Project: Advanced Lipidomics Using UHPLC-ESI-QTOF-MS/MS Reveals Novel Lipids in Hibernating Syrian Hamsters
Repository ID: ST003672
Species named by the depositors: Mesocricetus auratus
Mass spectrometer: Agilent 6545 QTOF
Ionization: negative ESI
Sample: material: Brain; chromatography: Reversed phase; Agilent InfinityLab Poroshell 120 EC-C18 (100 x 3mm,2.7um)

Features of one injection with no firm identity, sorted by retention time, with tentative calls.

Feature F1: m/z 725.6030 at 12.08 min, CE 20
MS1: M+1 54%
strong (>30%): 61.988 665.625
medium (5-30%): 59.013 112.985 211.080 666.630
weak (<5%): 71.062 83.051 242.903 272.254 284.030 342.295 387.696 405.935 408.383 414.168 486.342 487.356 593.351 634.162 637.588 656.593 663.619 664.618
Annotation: Candidate ion formulas, none certain: C42H81N2O7-, score 0.29.

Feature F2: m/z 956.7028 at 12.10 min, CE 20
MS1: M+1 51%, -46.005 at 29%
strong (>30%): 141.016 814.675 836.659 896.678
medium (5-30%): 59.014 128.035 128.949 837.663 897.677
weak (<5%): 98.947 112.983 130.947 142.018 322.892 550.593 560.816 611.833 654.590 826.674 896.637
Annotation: Neutral losses: C2H4O2 to 896.678.

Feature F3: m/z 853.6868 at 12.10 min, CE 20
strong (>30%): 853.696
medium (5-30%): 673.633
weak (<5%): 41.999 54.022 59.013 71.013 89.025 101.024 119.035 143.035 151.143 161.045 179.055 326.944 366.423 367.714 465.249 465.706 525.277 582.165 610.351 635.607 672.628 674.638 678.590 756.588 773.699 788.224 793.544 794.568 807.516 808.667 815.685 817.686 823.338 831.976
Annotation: Neutral losses: CH3NO to 808.667.

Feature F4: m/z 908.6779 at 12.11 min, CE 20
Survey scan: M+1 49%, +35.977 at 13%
strong (>30%): 826.675 848.659
medium (5-30%): 80.917 827.682 849.662
weak (<5%): 59.014 908.675
Annotation: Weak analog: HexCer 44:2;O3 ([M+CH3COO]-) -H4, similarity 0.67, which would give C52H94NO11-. Neutral losses: C2H4O2 to 848.659.

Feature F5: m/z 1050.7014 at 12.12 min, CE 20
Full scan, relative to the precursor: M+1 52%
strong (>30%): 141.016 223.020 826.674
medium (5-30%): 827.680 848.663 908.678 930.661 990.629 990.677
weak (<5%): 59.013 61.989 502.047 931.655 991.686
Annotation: Tentative composition C58H101NO13P-. This ion alone may not settle the call.
Annotated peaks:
990.677 C56H97NO11P-
59.013 C2H3O2-

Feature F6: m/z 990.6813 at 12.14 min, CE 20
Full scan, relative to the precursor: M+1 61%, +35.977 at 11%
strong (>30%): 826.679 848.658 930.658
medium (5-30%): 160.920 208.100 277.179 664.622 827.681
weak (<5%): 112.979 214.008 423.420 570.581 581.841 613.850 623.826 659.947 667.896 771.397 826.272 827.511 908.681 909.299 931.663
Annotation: Tentative composition C56H97NO11P-.

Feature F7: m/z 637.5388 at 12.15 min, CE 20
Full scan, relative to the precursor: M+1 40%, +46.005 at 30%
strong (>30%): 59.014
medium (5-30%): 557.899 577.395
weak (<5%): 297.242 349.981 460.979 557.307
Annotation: Candidate ion formulas, none certain: C39H73O6-, score 0.58. If right, neutral C39H74O6, [M-H]-. Assuming C39H73O6-: peaks explained: 297.242 C18H33O3-, 59.014 C2H3O2-.

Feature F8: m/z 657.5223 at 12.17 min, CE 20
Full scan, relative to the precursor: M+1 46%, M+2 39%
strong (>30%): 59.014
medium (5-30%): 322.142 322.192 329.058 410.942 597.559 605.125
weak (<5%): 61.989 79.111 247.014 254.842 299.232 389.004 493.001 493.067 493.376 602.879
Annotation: Candidate ion formulas, none certain: C40H69N2O5-, score 0.14; C37H73N2O5S-, score 0.11.
